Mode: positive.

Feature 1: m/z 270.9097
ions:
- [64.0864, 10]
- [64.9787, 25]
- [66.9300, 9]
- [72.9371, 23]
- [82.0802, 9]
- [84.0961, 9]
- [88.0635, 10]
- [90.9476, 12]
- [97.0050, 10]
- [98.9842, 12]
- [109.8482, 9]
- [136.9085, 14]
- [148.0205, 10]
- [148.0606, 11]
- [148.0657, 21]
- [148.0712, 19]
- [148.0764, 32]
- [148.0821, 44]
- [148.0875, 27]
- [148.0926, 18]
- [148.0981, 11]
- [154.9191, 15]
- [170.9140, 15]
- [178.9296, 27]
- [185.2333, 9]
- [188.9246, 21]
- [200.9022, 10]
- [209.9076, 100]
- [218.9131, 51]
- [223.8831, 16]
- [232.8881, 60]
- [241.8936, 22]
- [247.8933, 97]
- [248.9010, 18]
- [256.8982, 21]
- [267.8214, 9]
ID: Likely inorganic or metal-containing ion. (p = 0.80). Retention 1189 s.

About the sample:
Species: Escherichia coli
Instrument: Orbitrap Fusion Lumos
Preparation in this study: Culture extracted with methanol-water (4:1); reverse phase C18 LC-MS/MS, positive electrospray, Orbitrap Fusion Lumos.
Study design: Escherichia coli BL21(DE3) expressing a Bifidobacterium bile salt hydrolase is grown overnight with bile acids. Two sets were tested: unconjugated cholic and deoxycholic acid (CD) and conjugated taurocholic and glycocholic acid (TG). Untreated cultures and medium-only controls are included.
Treatment: untreated
Method: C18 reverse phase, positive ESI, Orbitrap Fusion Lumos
Strain: BL21(DE3)
Extract: methanol-water (4:1)
Bile acid set: unconjugated (CD)
Genotype: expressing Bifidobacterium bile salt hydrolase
Material: bacterial culture
Study: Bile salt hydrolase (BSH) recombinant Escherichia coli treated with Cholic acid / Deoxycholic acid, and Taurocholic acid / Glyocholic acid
